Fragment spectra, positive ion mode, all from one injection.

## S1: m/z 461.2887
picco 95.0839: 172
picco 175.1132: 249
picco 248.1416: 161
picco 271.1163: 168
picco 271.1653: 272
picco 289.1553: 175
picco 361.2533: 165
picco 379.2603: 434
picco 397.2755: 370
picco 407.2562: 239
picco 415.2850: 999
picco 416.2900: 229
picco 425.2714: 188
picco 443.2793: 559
Composition C27H41O6+; not identified further. Elutes at 4.5 min.

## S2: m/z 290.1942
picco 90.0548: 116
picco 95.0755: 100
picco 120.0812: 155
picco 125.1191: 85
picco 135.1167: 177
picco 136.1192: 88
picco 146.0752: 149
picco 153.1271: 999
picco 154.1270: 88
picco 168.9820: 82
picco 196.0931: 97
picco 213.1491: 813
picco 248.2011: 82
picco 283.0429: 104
Low-mass fragments fit 153.1271 C10H17O+, 135.1167 C10H15+, 120.0812 C8H10N+, 90.0548 C3H8NO2+. Elutes at 4.4 min.

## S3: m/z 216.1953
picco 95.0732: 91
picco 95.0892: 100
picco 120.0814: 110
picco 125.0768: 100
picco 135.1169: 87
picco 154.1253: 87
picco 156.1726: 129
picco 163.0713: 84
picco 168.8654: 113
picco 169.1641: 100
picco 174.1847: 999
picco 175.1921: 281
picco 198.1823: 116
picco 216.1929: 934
Mass differences fit C2H2O to 174.1847. Low-mass fragments fit 174.1847 C10H24NO+. Candidate ion formulas, none certain: C12H26NO2+ 0.49. Elutes at 4.5 min.

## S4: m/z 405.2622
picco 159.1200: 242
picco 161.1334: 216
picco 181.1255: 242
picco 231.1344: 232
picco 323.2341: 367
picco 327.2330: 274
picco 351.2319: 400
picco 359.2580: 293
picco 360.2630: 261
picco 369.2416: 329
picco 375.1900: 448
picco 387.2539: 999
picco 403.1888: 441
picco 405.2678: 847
Mass differences fit 2 H2O to 369.2416, CH2O2 to 359.2580. Elutes at 4.5 min.

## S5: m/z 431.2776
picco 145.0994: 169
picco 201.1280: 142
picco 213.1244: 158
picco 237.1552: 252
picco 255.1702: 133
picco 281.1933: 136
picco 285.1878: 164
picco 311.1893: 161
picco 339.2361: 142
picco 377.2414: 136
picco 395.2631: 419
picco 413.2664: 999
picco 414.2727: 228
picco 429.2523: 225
Tentative composition C26H39O5+. Some main peaks are unassigned, so the spectrum may be mixed. Elutes at 4.4 min.

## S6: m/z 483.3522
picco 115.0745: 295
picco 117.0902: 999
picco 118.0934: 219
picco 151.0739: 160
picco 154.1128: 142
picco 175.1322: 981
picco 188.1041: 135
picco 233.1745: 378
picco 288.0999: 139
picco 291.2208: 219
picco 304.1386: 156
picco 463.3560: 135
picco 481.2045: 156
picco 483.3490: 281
Likely PPG (8), CC(O)COC(C)COC(C)COC(C)COC(C)COC(C)COC(C)COC(C)CO (C24H50O9, [M+H]+). Elutes at 4.4 min.

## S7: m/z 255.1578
picco 109.1007: 71 <C8H13+>
picco 111.0824: 67
picco 130.0856: 81
picco 135.0829: 119
picco 137.0981: 92
picco 139.0773: 96
picco 149.1312: 85
picco 151.1197: 65
picco 191.1403: 90
picco 195.1374: 999 <C12H19O2+>
picco 196.1420: 253
picco 237.1479: 103 <C14H21O3+>
picco 239.1440: 170
picco 255.1557: 353 <C14H23O4+ (precursor)>
Likely formula C14H22O4 ([M+H]+, ion C14H23O4+). A better scan would help confirm this. (p = 0.75). Elutes at 4.5 min.

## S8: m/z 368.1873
picco 95.0505: 46
picco 116.0713: 46 <C5H10NO2+>
picco 132.0110: 191 <C4H6NO2S+>
picco 134.0274: 50 <C4H8NO2S+>
picco 147.1168: 69 <C11H15+>
picco 261.1011: 46
picco 274.1735: 49 <C18H26S+•>
picco 307.1233: 49 <C16H21NO3S+•>
picco 307.1507: 82
picco 308.1685: 265 <C17H26NO2S+>
picco 309.1718: 69
picco 310.1683: 47
picco 322.1878: 87
picco 368.1880: 999 <C19H30NO4S+ (precursor)>
Likely formula C19H29NO4S ([M+H]+, ion C19H30NO4S+). A better scan would help confirm this. (p = 0.83). Elutes at 4.4 min.

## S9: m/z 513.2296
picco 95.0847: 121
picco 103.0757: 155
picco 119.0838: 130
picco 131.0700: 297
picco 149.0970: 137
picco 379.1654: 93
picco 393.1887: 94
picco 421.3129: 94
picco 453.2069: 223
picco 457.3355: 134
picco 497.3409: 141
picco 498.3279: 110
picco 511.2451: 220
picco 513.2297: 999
Mass differences fit C2H4O2 to 453.2069. Low-mass fragments fit 131.0700 C6H11O3+, 103.0757 C5H11O2+, 95.0847 C7H11+. Elutes at 4.4 min.

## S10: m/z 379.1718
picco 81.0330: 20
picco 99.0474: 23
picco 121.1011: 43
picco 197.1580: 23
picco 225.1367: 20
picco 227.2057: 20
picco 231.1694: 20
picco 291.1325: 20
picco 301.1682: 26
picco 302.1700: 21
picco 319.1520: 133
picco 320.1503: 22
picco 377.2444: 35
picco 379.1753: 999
Low-mass fragments fit 121.1011 C9H13+. Elutes at 4.5 min.

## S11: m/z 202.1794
picco 97.0633: 10
picco 112.0880: 21
picco 139.1197: 24
picco 156.1701: 20
picco 158.1598: 15
picco 159.9647: 13
picco 174.0257: 13
picco 174.1845: 321 <C10H24NO+>
picco 175.1892: 45
picco 184.1700: 130 <C11H22NO+>
picco 185.0848: 15
picco 185.1652: 13
picco 187.0445: 20
picco 202.1802: 999 <C11H24NO2+ (precursor)>
Likely formula C11H23NO2 ([M+H]+, ion C11H24NO2+). A better scan would help confirm this. (p = 0.88). Elutes at 4.3 min.

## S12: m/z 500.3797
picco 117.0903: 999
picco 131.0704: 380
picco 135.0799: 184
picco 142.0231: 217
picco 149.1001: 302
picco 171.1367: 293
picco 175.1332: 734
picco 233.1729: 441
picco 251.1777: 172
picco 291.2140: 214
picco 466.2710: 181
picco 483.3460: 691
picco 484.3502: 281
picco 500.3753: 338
[M+NH4]+ of C24H50O9; a weak lead is PPG (8), CC(O)COC(C)COC(C)COC(C)COC(C)COC(C)COC(C)COC(C)CO or something close to it. Elutes at 4.4 min.

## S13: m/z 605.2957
picco 148.0762: 277 <C9H10NO+>
picco 166.0860: 769 <C9H12NO2+>
picco 229.1327: 214 <C14H17N2O+>
picco 255.1089: 132 <C10H15N4O4+>
picco 271.1448: 280 <C16H19N2O2+>
picco 273.1594: 214 <C16H21N2O2+>
picco 274.1615: 118
picco 287.1395: 171 <C16H19N2O3+>
picco 289.1553: 999 <C16H21N2O3+>
picco 291.1701: 750 <C16H23N2O3+>
picco 293.1848: 113 <C16H25N2O3+>
picco 301.1512: 163
picco 357.1448: 163 <C19H21N2O5+>
picco 605.2925: 253 <C33H41N4O7+ (precursor)>
Tentative composition C33H41N4O7+. Likely class: Tetrapyrroles and derivatives. (p = 0.59). Elutes at 4.5 min.

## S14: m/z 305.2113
picco 98.0965: 46
picco 123.0456: 50
picco 125.1267: 66
picco 149.0632: 50
picco 149.0952: 999 <C10H13O+>
picco 150.1026: 149
picco 151.1482: 64 <C11H19+>
picco 169.1213: 64 <C10H17O2+>
picco 169.1630: 81
picco 189.1302: 49
picco 257.1272: 65
picco 287.1950: 61
picco 288.2023: 53
picco 305.2092: 93 <C19H29O3+ (precursor)>
Tentative composition C19H29O3+. (p = 0.71). Elutes at 4.5 min.

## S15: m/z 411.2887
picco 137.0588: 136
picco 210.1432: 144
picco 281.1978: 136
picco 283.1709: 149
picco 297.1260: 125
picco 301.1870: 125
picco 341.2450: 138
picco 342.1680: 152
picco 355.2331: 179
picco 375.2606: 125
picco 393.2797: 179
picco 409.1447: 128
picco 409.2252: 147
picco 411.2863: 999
Tentative composition C27H39O3+. Some main peaks are unassigned, so the spectrum may be mixed. Elutes at 4.3 min.

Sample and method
Organism or sample type: Homo sapiens
Mass spectrometer: maXis impact HD
Preparation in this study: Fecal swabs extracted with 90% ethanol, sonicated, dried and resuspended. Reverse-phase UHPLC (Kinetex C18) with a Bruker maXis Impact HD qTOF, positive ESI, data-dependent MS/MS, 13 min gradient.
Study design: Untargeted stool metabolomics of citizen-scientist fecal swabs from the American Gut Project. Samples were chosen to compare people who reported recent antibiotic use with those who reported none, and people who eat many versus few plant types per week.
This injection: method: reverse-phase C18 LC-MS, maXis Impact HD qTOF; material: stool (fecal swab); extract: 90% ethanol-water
Project: American Gut Phase 1 - Metabolomics
Tags: human, stool, fecal, metabolome
